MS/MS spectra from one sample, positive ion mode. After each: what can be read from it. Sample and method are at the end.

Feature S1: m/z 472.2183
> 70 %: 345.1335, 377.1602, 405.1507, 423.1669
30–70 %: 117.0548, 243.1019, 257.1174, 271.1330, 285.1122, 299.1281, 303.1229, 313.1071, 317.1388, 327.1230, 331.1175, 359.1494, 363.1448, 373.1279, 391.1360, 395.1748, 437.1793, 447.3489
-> Ion formula C22H34NO10+; adduct and structure open. It comes off at 452 s.

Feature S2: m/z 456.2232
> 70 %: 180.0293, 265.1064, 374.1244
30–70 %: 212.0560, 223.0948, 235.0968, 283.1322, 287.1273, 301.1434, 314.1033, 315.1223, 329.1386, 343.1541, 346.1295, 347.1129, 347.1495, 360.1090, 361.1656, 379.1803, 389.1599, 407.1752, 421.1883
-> Ion formula C22H34NO9+; adduct and structure open. It comes off at 454 s.

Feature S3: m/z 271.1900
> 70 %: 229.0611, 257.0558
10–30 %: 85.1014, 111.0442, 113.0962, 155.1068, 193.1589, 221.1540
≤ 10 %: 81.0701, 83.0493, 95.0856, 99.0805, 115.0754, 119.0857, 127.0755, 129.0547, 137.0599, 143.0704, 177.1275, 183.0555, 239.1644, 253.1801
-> Ion C15H27O4+, likely [M+H]+ of C15H26O4; structure open. Much of the strong signal is not assigned to this ion. It comes off at 455 s.

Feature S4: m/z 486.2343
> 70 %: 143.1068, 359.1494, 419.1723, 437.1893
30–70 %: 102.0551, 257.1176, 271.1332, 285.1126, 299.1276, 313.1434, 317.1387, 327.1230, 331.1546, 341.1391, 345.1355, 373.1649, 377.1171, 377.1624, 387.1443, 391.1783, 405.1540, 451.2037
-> Ion formula C23H36NO10+; adduct and structure open. It comes off at 458 s.

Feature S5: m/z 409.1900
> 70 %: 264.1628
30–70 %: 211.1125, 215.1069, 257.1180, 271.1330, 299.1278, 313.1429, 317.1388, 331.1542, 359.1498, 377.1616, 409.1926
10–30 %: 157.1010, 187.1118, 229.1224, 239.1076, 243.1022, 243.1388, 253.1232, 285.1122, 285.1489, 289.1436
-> Probably not a sample metabolite as such: calcium adduct ion, CaC17H36NO5Cl+. Estimated probability 0.66. It comes off at 460 s.

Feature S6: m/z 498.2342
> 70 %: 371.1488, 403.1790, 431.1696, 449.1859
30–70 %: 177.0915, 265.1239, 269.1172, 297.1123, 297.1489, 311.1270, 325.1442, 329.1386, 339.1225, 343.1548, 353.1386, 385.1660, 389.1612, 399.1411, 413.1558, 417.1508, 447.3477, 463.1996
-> Ion C24H36NO10+, likely [M+NH4]+ of C24H32O10; structure open. It comes off at 461 s.

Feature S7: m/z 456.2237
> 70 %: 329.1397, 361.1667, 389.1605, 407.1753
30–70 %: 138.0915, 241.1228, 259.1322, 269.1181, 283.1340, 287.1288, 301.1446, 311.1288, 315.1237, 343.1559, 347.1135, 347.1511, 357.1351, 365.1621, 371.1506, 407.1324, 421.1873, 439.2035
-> Ion formula C22H34NO9+; adduct and structure open. It comes off at 461 s.

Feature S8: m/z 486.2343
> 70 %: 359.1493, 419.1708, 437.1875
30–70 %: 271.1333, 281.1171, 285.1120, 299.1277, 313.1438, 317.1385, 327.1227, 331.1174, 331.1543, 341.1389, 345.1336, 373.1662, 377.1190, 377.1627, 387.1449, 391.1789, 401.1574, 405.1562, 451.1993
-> Ion formula C23H36NO10+; adduct and structure open. It comes off at 463 s.

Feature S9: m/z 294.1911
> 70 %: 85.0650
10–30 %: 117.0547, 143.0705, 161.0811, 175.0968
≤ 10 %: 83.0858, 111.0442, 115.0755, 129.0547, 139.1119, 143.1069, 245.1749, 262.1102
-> Ranked ion formulas (unconfirmed): C13H28NO6+ (score 0.80, explains 89%). Top candidate: [M+NH4]+ of C13H24O6. Under C13H28NO6+: assigned ions: 175.0968 C8H15O4+, 161.0811 C7H13O4+, 143.1069 C8H15O2+, 143.0705 C7H11O3+, 117.0547 C5H9O3+, 115.0755 C6H11O2+, 111.0442 C6H7O2+, 85.0650 C5H9O+. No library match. It comes off at 464 s.

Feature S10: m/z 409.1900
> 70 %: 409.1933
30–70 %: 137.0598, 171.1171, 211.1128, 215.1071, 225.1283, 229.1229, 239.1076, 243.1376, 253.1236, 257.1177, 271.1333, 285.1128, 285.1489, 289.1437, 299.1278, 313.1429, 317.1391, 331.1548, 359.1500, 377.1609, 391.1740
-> Probably not a sample metabolite as such: calcium adduct ion, CaC17H36NO5Cl+. Estimated probability 0.80. It comes off at 466 s.

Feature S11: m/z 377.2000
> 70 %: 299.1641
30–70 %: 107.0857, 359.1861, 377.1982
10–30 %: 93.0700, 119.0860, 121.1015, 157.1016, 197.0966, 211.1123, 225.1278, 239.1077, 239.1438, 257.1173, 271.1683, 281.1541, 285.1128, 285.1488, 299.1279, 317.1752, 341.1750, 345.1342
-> By mass alone: 157.1016 C12H13+, 121.1015 C9H13+, 119.0860 C9H11+, 107.0857 C8H11+, 93.0700 C7H9+. No formula scored well. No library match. It comes off at 471 s.

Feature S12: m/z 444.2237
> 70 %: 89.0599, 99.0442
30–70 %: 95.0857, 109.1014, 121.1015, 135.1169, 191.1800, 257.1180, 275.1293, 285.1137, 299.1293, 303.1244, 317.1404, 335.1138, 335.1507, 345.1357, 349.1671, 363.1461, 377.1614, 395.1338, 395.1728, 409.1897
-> Ion formula C21H34NO9+; adduct and structure open. It comes off at 475 s.

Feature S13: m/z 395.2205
> 70 %: 291.1954 [C18H27O3+]
30–70 %: 81.0702 [C6H9+], 105.0700 [C8H9+], 107.0858 [C8H11+], 109.0651 [C7H9O+], 121.1014 [C9H13+], 123.0807 [C8H11O+], 145.1014 [C11H13+], 149.0965 [C10H13O+], 215.1074, 257.1176, 273.1855 [C18H25O2+], 285.1125, 303.1229, 305.2111 [C19H29O3+ loss of H7ClO3], 317.1391
10–30 %: 93.0701 [C7H9+], 119.0857 [C9H11+], 131.0857 [C10H11+], 229.1231, 243.1013, 363.1447
-> Best ion formula, uncertain: C19H36ClO6+. This ion alone may not settle the call. Estimated probability 0.57. It comes off at 478 s.

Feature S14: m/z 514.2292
> 70 %: 117.0549 [C5H9O3+]
30–70 %: 155.1069 [C9H15O2+], 156.0328
10–30 %: 83.0858 [C6H11+], 93.0702 [C7H9+], 99.0443 [C5H7O2+], 111.0806 [C7H11O+], 138.0223, 143.1070 [C8H15O2+], 261.1122 [C15H17O4+], 327.1229, 341.1393, 359.1503, 369.1721, 373.1255, 387.1420, 405.1521, 419.1681, 433.1425, 447.1546, 447.3468, 465.1679
-> Best ion formula, uncertain: C24H36NO11+. The call may need more than this one scan. Estimated probability 0.76. It comes off at 479 s.

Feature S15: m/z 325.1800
> 70 %: 221.1541 [C14H21O2+]
30–70 %: 81.0701 [C6H9+], 101.0599 [C5H9O2+], 109.1013 [C8H13+], 119.0857 [C9H11+], 175.1484 [C13H19+], 203.1434 [C14H19O+], 239.1645
10–30 %: 95.0857 [C7H11+], 105.0700 [C8H9+], 111.0442 [C6H7O2+], 113.0598 [C6H9O2+], 129.0548 [C6H9O3+], 133.1013 [C10H13+], 137.0963 [C9H13O+], 141.0911 [C8H13O2+], 147.0806 [C10H11O+], 161.1327 [C12H17+], 177.1276 [C12H17O+], 185.1327 [C14H17+], 193.1589 [C13H21O+], 257.1306
-> Best ion formula, uncertain: C21H25O3+. This scan alone may not settle the call. Estimated probability 0.86. It comes off at 481 s.

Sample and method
Source given for the study: environmental samples
Instrument: Q Exactive
Preparation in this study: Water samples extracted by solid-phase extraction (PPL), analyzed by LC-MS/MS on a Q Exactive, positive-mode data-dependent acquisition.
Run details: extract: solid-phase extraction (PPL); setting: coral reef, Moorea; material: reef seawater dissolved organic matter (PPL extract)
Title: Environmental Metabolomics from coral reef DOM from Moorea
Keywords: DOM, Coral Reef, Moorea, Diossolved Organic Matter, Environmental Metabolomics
